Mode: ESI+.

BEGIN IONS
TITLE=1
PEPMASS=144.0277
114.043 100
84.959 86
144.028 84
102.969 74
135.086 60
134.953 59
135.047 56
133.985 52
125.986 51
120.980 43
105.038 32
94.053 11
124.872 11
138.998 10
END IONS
Likely inorganic or metal-containing ion. This scan alone may not settle the call. Confidence 0.67. Observed at 70 s.

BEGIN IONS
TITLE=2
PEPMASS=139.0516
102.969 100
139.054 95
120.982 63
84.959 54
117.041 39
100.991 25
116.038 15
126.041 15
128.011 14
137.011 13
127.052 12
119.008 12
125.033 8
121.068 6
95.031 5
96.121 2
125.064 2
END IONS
Likely inorganic or metal-containing ion. Confidence 0.80. Observed at 97 s.

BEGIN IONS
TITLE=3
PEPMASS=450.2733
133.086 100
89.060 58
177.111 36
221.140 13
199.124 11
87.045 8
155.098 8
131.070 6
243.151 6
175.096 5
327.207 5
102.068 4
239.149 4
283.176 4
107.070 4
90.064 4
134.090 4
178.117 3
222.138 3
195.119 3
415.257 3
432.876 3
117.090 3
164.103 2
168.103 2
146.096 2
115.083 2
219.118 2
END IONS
Low-mass fragments fit 89.060 C4H9O2+, 87.045 C4H7O2+. Observed at 201 s.

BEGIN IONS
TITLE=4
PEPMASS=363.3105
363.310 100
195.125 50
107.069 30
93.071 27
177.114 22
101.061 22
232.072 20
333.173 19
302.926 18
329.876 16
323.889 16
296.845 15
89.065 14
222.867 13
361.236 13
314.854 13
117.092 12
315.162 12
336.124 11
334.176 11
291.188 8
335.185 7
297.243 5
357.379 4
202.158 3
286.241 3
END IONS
Ion formula C20H43O5+; adduct and structure open. This scan alone may not settle the call. Observed at 401 s.

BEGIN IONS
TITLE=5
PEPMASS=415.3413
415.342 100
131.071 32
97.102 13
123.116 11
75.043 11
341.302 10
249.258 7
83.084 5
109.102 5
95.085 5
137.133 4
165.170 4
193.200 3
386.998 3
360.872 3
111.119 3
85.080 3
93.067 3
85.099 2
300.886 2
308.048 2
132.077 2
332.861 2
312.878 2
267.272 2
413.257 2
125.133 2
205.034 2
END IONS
Ion formula probably C24H47O5+. This ion alone may not settle the call. Confidence 0.54. Observed at 443 s.

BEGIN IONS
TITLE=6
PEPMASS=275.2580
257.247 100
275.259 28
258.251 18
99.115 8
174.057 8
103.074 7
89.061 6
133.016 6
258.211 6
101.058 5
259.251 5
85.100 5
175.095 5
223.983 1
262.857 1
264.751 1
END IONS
Precursor loses H2O to 257.247. C16H35O3+; most likely C16H34O3 as [M+H]+. No structure assigned. Confidence 0.74. Observed at 457 s.

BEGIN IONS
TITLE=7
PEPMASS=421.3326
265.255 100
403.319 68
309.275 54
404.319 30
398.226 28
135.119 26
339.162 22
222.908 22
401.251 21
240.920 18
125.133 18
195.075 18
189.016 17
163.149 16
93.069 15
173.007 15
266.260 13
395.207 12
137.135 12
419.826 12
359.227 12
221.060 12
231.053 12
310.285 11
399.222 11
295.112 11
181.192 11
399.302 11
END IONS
Precursor loses H2O to 403.319. Ion formula probably C26H45O4+. Some main peaks are unassigned, so the spectrum may be mixed. Observed at 470 s.

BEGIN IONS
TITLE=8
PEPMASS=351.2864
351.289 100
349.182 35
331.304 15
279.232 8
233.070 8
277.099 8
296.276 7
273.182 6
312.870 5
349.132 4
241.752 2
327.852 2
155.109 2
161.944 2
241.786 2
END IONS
Ion formula probably C20H40NaO3+. This ion alone may not settle the call. Observed at 480 s.

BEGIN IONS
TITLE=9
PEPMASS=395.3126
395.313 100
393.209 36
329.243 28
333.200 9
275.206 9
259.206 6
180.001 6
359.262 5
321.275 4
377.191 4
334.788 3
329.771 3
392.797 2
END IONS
Ion formula probably C24H43O4+. This scan alone may not settle the call. Observed at 483 s.

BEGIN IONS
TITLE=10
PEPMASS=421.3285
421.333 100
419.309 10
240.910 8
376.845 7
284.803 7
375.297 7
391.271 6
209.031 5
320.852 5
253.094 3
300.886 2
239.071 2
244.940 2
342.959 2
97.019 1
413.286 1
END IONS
Ion formula probably C24H46NaO4+. This ion alone may not settle the call. Observed at 494 s.

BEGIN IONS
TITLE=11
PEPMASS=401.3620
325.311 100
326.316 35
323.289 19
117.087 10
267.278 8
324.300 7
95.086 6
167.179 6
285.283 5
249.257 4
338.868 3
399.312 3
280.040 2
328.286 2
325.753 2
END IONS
Ion formula probably C24H49O4+. Confidence 0.70. Observed at 510 s.
Structure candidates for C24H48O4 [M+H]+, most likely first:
2-(2-hydroxypropoxy)propyl octadecanoate, CCCCCCCCCCCCCCCCCC(=O)OCC(C)OCC(C)O (0.11)
4-(2-hydroxyethoxy)butyl octadecanoate, CCCCCCCCCCCCCCCCCC(=O)OCCCCOCCO (0.04)
other (0.85)

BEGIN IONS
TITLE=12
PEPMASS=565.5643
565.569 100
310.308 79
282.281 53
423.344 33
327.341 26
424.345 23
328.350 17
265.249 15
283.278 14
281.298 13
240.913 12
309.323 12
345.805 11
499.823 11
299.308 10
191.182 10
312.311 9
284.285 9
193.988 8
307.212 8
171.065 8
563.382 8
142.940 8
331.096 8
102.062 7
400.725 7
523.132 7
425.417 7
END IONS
Ion formula C36H73N2O2+; adduct and structure open. This scan alone may not settle the call. Observed at 513 s.

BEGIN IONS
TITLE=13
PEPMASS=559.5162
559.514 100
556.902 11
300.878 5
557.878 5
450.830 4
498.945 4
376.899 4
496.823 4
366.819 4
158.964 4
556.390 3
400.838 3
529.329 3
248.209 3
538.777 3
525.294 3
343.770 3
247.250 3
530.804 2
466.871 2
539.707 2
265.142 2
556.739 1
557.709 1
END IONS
Ion formula C34H68N2NaO2+; adduct and structure open. This ion alone may not settle the call. Observed at 531 s.

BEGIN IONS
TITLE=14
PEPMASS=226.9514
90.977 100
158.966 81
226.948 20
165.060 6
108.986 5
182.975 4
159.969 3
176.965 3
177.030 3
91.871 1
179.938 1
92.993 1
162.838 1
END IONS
Likely salt cluster ion: C3HO4F3Na3+. Confidence 0.97. Observed at 584 s.

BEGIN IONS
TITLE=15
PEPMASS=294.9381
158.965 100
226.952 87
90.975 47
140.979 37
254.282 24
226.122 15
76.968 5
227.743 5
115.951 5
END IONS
Likely salt cluster ion: C4O4F6Na3+. Confidence 0.97. Observed at 596 s.

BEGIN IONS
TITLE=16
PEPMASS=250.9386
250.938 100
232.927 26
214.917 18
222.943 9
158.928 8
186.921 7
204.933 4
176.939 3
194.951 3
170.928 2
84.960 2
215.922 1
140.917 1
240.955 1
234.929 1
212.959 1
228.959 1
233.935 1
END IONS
Likely inorganic or metal-containing ion. Confidence 0.80. Observed at 599 s.

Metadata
Acquired on: maXis
Study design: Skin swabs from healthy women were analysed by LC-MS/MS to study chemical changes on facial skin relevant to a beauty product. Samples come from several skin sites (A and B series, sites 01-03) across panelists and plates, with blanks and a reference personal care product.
Extract: ethanol-water 1:1
Run type: standard
Method: C18 reverse phase, ESI positive, maXis
Study: Shiseido skin samples
Keywords: skin, beauty products
